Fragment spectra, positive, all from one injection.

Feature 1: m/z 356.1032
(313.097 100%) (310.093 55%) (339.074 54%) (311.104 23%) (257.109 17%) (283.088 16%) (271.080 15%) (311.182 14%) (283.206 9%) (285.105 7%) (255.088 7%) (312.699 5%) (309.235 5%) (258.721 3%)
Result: Tentative composition C21H14N3O3+. Elutes at 20.2 min.
Structure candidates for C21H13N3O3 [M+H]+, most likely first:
- O=C1NC(C(=O)O)c2c1c1c3ccccc3[nH]c1c1[nH]c3ccccc3c21, p=0.30
- none of these, p=0.70
Peaks:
- 257.109 C18H13N2+ loss of C3HNO3
- 283.088 C19H11N2O+ loss of C2H3NO2
- 285.105 C19H13N2O+ loss of C2HNO2
- 310.093 C20H12N3O+ loss of CH2O2
- 313.097 C20H13N2O2+ loss of HNCO
- 339.074 C21H11N2O3+ loss of NH3

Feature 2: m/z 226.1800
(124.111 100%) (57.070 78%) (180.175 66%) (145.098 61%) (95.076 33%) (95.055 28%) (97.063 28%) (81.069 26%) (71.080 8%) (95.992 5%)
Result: Tentative composition C13H24NO2+. Elutes at 20.3 min.
Peaks:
- 57.070 C4H9+
- 81.069 C6H9+
- 97.063 C6H9O+
- 124.111 C8H14N+
- 180.175 C12H22N+ loss of CH2O2

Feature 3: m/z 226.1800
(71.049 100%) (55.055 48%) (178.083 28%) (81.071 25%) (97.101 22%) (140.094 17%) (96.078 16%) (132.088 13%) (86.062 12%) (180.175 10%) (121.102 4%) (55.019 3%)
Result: C13H24NO2+; most likely C13H23NO2 as [M+H]+. No structure assigned. Elutes at 20.3 min.
Peaks:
- 55.055 C4H7+
- 71.049 C4H7O+
- 81.071 C6H9+
- 97.101 C7H13+
- 180.175 C12H22N+ loss of CH2O2

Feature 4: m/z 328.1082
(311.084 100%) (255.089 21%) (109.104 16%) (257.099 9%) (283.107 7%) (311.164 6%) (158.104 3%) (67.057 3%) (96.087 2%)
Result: Formula candidates: C20H14N3O2+ (55% of fragment height); C17H15FN3O3+ (64% of fragment height). The first would be C20H13N3O2 as [M+H]+. If C20H14N3O2+: fragments: 311.084 C20H11N2O2+, 255.089 C18H11N2+. Elutes at 20.3 min.

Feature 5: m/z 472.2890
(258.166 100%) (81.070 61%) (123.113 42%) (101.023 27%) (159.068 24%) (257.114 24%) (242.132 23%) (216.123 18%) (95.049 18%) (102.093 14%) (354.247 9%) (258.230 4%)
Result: Low-mass fragments fit 102.093 C5H12NO+, 81.070 C6H9+. Elutes at 20.4 min.

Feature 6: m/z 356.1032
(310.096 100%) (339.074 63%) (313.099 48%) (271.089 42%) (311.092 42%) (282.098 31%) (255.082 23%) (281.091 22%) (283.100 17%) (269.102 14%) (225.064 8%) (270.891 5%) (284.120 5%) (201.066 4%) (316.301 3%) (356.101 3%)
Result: Formula candidates: C21H14N3O3+ (89% of fragment height); C16H19N3NaO3S+ (94% of fragment height). If C21H14N3O3+: peaks explained: 339.074 C21H11N2O3+, 313.099 C20H13N2O2+, 310.096 C20H12N3O+, 284.120 C19H14N3+, 271.089 C18H11N2O+, 255.082 C19H11O+, 225.064 C13H9N2O2+. Losses from the precursor: NH3 to 339.074, CH2O2 to 310.096. Elutes at 20.5 min.

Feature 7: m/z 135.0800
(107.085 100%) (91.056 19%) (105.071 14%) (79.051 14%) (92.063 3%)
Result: C9H11O+; most likely C9H10O as [M+H]+. No structure assigned. Class: Benzene and substituted derivatives. Elutes at 20.5 min.
Structure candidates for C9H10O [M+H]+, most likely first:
- 3,4-Dimethylbenzaldehyde, Cc1ccc(C=O)cc1C, p=0.15
- 2,4-Dimethylbenzaldehyde, Cc1ccc(C=O)c(C)c1, p=0.07
- 3,5-Dimethylbenzaldehyde, Cc1cc(C)cc(C=O)c1, p=0.04
- none of these, p=0.74
Peaks:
- 105.071 C8H9+ loss of CH2O
- 107.085 C8H11+ loss of CO

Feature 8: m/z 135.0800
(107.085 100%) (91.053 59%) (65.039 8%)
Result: C9H11O+; most likely C9H10O as [M+H]+. No structure assigned. Elutes at 20.6 min.
Structure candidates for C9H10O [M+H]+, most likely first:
- 2,4-Dimethylbenzaldehyde, Cc1ccc(C=O)c(C)c1, p=0.23
- 3,4-Dimethylbenzaldehyde, Cc1ccc(C=O)cc1C, p=0.07
- 3,5-Dimethylbenzaldehyde, Cc1cc(C)cc(C=O)c1, p=0.04
- none of these, p=0.66
Peaks:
- 65.039 C5H5+ loss of C4H6O
- 91.053 C7H7+ loss of C2H4O
- 107.085 C8H11+ loss of CO

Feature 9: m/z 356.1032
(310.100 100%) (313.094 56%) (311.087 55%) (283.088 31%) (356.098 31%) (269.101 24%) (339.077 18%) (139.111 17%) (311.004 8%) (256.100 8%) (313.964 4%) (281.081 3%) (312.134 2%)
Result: Losses from the precursor: NH3 to 339.077, HNCO to 313.094. Elutes at 20.7 min.

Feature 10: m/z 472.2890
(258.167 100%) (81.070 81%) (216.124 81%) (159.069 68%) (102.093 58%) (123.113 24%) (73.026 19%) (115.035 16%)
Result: Low-mass fragments fit 102.093 C5H12NO+, 81.070 C6H9+. Elutes at 20.8 min.

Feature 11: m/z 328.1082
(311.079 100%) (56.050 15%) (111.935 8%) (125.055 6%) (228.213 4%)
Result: Losses from the precursor: NH3 to 311.079. Low-mass fragments fit 56.050 C3H6N+. Elutes at 20.8 min.

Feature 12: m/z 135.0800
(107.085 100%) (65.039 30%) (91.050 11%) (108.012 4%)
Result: C9H11O+; most likely C9H10O as [M+H]+. No structure assigned. Elutes at 20.8 min.
Structure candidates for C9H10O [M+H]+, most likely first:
- 2,4-Dimethylbenzaldehyde, Cc1ccc(C=O)c(C)c1, p=0.23
- 3,4-Dimethylbenzaldehyde, Cc1ccc(C=O)cc1C, p=0.07
- 3,5-Dimethylbenzaldehyde, Cc1cc(C)cc(C=O)c1, p=0.04
- none of these, p=0.66
Peaks:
- 65.039 C5H5+ loss of C4H6O
- 107.085 C8H11+ loss of CO

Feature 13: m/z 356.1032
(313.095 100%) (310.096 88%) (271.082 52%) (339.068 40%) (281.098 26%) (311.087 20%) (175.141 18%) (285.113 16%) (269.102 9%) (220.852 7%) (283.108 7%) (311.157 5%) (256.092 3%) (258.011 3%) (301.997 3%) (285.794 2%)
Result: Losses from the precursor: HNCO to 313.095, CH2O2 to 310.096. Elutes at 20.9 min.

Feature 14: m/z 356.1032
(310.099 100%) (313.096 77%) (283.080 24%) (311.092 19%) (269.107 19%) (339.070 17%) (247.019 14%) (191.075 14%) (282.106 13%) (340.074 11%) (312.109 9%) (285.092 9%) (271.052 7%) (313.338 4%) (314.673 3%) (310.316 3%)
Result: Losses from the precursor: HNCO to 313.096, CH2O2 to 310.099. Elutes at 20.9 min.

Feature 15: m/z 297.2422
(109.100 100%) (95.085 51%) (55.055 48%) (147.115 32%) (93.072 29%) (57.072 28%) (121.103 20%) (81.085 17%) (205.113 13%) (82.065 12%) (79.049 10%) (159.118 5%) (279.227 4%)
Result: Tentative composition C18H33O3+. Elutes at 20.9 min.
Peaks:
- 55.055 C4H7+
- 95.085 C7H11+
- 109.100 C8H13+
- 121.103 C9H13+
- 147.115 C11H15+
- 159.118 C12H15+

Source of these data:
Organism or sample type: Streptomyces sp.
Acquired on: 6530A Q-TOF LC/MS
Preparation in this study: Bacterial extracts at 300 ng/uL, 2 uL injection, reverse phase C18 LC, positive electrospray ionization on an Agilent 6530A Q-TOF.
Strain: KL111A
Latitude and longitude as deposited: 18.06 N, 89.48 W
Title: Mexican Actinobacterial Isolates
Keywords: Streptomyces, Nocardia, Natural products
MassIVE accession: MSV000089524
